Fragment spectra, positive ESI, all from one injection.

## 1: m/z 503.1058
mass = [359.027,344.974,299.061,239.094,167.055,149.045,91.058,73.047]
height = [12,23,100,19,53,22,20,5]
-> Reads as siloxane background ion. Estimated probability 0.95. It comes off at 8.8 min.

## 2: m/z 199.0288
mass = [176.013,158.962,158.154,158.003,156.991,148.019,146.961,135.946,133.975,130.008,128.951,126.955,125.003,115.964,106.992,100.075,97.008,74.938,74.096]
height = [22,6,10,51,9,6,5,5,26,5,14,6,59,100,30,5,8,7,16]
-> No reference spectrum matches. No formula scored well. It comes off at 6.1 min.

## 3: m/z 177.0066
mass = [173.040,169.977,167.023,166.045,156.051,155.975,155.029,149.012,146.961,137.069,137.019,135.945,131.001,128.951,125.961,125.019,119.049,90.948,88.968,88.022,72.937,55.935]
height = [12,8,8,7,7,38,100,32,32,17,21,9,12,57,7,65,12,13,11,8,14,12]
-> Likely iron adduct ion: FeC2H9N4O2+. A better scan would help confirm this. Estimated probability 0.89. It comes off at 13.6 min.

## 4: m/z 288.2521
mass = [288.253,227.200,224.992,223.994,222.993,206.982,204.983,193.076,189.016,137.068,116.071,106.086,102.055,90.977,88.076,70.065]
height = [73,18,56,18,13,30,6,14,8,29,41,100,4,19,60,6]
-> [M+H]+ of C16H33NO3; a weak lead is Lauryl diethanolamide, CCCCCCCCCCCC(=O)N(CCO)CCO or something close to it. Class: Fatty Acyls. Estimated probability 0.52. It comes off at 6.3 min.
Assigned peaks: 288.253 = C16H34NO3+ precursor; 227.200 = C14H27O2+; 116.071 = C5H10NO2+; 106.086 = C4H12NO2+; 102.055 = C4H8NO2+; 88.076 = C4H10NO+; 70.065 = C4H8N+
Structure candidates for C16H33NO3 [M+H]+, most likely first: Lauryl diethanolamide, CCCCCCCCCCCC(=O)N(CCO)CCO 0.52; none of these 0.48

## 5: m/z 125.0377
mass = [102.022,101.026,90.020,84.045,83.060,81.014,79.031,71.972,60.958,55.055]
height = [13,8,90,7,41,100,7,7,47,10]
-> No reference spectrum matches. No formula scored well. It comes off at 6.9 min.

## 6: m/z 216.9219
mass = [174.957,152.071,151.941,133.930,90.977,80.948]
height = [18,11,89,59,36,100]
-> Reads as inorganic or metal-containing ion. Estimated probability 0.80. It comes off at 8.1 min.

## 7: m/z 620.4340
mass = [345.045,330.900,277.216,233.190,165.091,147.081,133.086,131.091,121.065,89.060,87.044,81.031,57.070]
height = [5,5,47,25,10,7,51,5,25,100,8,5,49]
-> [M+NH4]+ of C32H58O10; a weak lead is CCCCCCCCc1ccc(OCCOCCOCCOCCOCCOCCOCCOCCOCCO)cc1 or something close to it. Estimated probability 0.52. It comes off at 7.3 min.
Assigned peaks: 277.216 = C18H29O2+; 233.190 = C16H25O+; 165.091 = C10H13O2+; 147.081 = C10H11O+; 133.086 = C6H13O3+; 121.065 = C8H9O+; 89.060 = C4H9O2+; 87.044 = C4H7O2+; 57.070 = C4H9+
Structure candidates for C32H58O10 [M+NH4]+, most likely first: Igepal CA, CC(C)(C)CC(C)(C)c1ccc(OCCOCCOCCOCCOCCOCCOCCOCCOCCO)cc1 0.30; CCCCCCCCc1ccc(OCCOCCOCCOCCOCCOCCOCCOCCOCCO)cc1 0.28; none of these 0.42

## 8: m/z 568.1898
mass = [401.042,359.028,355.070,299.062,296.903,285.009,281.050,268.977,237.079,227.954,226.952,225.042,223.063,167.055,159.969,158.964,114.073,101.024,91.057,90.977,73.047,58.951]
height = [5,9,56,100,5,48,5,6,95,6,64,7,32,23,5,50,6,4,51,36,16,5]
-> Reads as siloxane background ion. Estimated probability 0.95. It comes off at 9.8 min.

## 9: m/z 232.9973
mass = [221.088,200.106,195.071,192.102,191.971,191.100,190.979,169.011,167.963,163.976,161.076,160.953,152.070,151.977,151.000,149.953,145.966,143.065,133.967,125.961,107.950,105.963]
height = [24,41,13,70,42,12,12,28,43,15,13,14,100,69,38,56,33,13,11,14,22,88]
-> Reads as inorganic or metal-containing ion. Estimated probability 0.80. It comes off at 5.7 min.

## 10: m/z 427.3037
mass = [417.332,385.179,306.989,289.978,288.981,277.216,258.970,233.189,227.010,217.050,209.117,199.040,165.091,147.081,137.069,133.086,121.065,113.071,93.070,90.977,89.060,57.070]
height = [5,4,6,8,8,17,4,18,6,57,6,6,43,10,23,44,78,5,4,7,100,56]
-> [M+H]+ of C24H42O6; best candidate, uncertain: CC(C)(C)CC(C)(C)c1ccc(OCCOCCOCCOCCOCCO)cc1. Class: Benzene and substituted derivatives. Estimated probability 0.65. It comes off at 7.4 min.
Assigned peaks: 277.216 = C18H29O2+; 233.189 = C16H25O+; 209.117 = C12H17O3+; 165.091 = C10H13O2+; 147.081 = C10H11O+; 121.065 = C8H9O+; 93.070 = C7H9+; 57.070 = C4H9+
Structure candidates for C24H42O6 [M+H]+, most likely first: CC(C)(C)CC(C)(C)c1ccc(OCCOCCOCCOCCOCCO)cc1 0.65; none of these 0.35

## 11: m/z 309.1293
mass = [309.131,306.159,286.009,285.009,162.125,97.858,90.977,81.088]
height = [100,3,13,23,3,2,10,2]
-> Reads as siloxane background ion. Estimated probability 0.95. It comes off at 11.3 min.

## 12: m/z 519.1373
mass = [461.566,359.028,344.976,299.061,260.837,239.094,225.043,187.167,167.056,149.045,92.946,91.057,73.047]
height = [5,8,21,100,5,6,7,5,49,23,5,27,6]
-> Reads as siloxane background ion. Estimated probability 0.95. It comes off at 11.3 min.

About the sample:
Acquired on: Q Exactive
This injection: method: LC-MS/MS, Q Exactive, DDA; run type: blank
Project: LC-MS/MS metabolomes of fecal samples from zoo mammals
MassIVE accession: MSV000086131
